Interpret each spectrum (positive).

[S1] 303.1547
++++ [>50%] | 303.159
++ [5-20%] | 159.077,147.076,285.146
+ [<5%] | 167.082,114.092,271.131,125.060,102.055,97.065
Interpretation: Small ions: 167.082 C8H11N2O2+, 159.077 C6H11N2O3+, 147.076 C5H11N2O3+, 125.060 C7H9O2+, 114.092 C6H12NO+, 102.055 C4H8NO2+, 97.065 C6H9O+. tR 114 s.

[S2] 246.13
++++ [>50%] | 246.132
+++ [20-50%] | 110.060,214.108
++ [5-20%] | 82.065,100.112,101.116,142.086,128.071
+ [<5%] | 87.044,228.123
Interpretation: Small ions: 100.112 C6H14N+, 82.065 C5H8N+. tR 119 s.

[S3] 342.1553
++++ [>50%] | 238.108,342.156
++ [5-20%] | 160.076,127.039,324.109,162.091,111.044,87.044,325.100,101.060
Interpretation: Small ions: 127.039 C6H7O3+, 111.044 C6H7O2+, 101.060 C5H9O2+, 87.044 C4H7O2+. tR 120 s.

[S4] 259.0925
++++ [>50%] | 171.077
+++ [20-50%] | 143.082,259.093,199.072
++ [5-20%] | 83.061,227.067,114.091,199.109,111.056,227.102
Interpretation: Small ions: 171.077 C7H11N2O3+, 143.082 C6H11N2O2+, 114.091 C6H12NO+, 111.056 C5H7N2O+, 83.061 C4H7N2+. tR 123 s.

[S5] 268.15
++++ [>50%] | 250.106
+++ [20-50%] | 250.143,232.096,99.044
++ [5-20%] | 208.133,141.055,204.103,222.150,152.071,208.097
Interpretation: No annotation. tR 124 s.

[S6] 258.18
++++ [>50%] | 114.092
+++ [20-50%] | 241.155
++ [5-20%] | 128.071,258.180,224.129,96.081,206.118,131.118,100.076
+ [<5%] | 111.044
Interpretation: Small ions: 131.118 C6H15N2O+, 128.071 C6H10NO2+, 114.092 C6H12NO+, 100.076 C5H10NO+, 96.081 C6H10N+. tR 126 s.

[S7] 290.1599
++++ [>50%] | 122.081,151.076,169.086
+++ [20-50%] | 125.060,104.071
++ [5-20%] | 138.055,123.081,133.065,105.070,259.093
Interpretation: Small ions: 169.086 C9H13O3+, 125.060 C7H9O2+, 123.081 C8H11O+, 122.081 C4H12NO3+, 104.071 C4H10NO2+. tR 127 s.

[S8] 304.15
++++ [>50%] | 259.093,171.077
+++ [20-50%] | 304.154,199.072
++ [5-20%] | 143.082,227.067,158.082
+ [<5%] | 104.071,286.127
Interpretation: Small ions: 171.077 C7H11N2O3+, 158.082 C7H12NO3+, 143.082 C6H11N2O2+. tR 132 s.

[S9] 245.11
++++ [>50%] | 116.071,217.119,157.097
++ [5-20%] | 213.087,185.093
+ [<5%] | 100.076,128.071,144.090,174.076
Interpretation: Small ions: 116.071 C5H10NO2+. tR 138 s.

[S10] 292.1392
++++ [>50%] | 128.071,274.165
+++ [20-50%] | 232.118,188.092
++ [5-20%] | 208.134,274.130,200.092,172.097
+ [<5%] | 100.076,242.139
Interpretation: Small ions: 172.097 C8H14NO3+, 128.071 C6H10NO2+. tR 149 s.

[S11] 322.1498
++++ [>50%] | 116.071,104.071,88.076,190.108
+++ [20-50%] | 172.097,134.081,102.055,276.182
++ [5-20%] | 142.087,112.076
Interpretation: Small ions: 172.097 C8H14NO3+, 142.087 C7H12NO2+, 134.081 C5H12NO3+, 116.071 C5H10NO2+, 112.076 C6H10NO+, 104.071 C4H10NO2+, 102.055 C4H8NO2+, 88.076 C4H10NO+. tR 150 s.

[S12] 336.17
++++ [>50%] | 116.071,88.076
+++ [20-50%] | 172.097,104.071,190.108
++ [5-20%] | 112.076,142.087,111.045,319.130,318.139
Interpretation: Small ions: 172.097 C8H14NO3+, 142.087 C7H12NO2+, 116.071 C5H10NO2+, 112.076 C6H10NO+, 111.045 C6H7O2+, 104.071 C4H10NO2+, 88.076 C4H10NO+. tR 153 s.

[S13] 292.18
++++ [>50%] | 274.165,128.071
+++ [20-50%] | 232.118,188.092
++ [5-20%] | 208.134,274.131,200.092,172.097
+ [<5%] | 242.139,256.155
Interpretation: Small ions: 128.071 C6H10NO2+. tR 153 s.

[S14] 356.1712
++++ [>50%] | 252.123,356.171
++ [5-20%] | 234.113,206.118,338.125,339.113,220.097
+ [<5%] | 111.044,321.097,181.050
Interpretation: Unknown. tR 153 s.

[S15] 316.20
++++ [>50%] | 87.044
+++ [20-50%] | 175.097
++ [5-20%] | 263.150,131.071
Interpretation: Small ions: 87.044 C4H7O2+. tR 155 s.

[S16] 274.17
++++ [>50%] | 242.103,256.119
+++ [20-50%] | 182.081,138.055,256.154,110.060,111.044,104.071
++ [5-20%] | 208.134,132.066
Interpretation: Small ions: 110.060 C6H8NO+. tR 155 s.

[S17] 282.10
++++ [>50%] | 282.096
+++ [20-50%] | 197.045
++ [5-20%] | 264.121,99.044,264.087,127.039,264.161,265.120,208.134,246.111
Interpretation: Probably not a sample metabolite as such: calcium adduct ion, CaC10H21NO4Na+. tR 157 s.

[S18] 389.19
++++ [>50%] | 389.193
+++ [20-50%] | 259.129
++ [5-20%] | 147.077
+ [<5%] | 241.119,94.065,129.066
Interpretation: Small ions: 147.077 C5H11N2O3+, 129.066 C5H9N2O2+, 94.065 C6H8N+. tR 158 s.

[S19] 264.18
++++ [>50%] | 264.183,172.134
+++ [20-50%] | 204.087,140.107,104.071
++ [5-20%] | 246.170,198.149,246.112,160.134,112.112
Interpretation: Small ions: 172.134 C9H18NO2+, 160.134 C8H18NO2+, 112.112 C7H14N+, 104.071 C4H10NO2+. tR 161 s.

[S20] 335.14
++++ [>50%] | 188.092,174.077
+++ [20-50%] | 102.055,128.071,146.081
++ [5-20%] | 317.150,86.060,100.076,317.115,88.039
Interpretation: Small ions: 174.077 C7H12NO4+, 146.081 C6H12NO3+, 128.071 C6H10NO2+, 102.055 C4H8NO2+, 100.076 C5H10NO+, 88.039 C3H6NO2+, 86.060 C4H8NO+. tR 161 s.

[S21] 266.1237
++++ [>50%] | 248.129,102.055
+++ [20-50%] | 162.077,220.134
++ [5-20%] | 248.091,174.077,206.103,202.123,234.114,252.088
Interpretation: Small ions: 162.077 C6H12NO4+, 102.055 C4H8NO2+. tR 162 s.

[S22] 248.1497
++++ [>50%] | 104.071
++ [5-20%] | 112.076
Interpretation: Small ions: 112.076 C6H10NO+, 104.071 C4H10NO2+. tR 166 s.

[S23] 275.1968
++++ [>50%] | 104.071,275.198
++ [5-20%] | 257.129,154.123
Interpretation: Small ions: 154.123 C9H16NO+, 104.071 C4H10NO2+. tR 167 s.

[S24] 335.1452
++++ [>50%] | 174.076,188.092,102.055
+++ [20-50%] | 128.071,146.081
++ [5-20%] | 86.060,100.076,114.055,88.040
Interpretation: Small ions: 174.076 C7H12NO4+, 146.081 C6H12NO3+, 128.071 C6H10NO2+, 114.055 C5H8NO2+, 102.055 C4H8NO2+, 100.076 C5H10NO+, 88.040 C3H6NO2+, 86.060 C4H8NO+. tR 168 s.

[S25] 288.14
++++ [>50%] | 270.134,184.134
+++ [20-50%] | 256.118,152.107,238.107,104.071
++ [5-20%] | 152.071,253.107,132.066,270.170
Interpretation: Small ions: 152.107 C9H14NO+, 152.071 C8H10NO2+, 132.066 C5H10NO3+, 104.071 C4H10NO2+. tR 178 s.

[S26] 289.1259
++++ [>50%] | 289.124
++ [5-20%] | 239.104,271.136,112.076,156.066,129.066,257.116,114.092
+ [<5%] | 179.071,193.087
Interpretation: Small ions: 156.066 C7H10NO3+, 129.066 C5H9N2O2+, 114.092 C6H12NO+, 112.076 C6H10NO+. tR 178 s.

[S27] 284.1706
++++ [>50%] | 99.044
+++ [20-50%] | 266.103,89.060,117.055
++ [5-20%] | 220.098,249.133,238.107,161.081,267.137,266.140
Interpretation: Small ions: 89.060 C4H9O2+. tR 178 s.

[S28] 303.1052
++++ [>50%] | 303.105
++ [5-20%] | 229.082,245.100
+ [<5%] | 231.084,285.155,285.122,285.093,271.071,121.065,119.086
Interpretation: Small ions: 121.065 C8H9O+, 119.086 C9H11+. tR 180 s.

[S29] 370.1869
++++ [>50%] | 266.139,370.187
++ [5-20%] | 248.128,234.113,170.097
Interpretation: Small ions: 170.097 C12H12N+. tR 183 s.

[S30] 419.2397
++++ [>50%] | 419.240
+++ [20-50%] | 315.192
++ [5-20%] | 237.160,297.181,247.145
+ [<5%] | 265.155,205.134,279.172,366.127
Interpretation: Not annotated. tR 184 s.

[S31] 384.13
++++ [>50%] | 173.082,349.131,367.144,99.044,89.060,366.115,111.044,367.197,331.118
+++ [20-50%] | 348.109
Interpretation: Small ions: 111.044 C6H7O2+, 99.044 C5H7O2+, 89.060 C4H9O2+. tR 186 s.

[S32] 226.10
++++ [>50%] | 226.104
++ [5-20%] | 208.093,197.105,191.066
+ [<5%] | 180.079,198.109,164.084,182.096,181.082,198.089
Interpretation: Unknown. tR 193 s.

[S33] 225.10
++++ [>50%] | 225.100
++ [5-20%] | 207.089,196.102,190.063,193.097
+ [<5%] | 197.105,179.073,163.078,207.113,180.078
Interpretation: Not annotated. tR 193 s.

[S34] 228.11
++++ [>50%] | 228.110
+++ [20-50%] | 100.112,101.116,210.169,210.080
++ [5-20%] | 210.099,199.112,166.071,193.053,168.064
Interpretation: Unassigned. tR 195 s.

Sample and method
Source given for the study: environmental samples
Mass spectrometer: Q Exactive
Sample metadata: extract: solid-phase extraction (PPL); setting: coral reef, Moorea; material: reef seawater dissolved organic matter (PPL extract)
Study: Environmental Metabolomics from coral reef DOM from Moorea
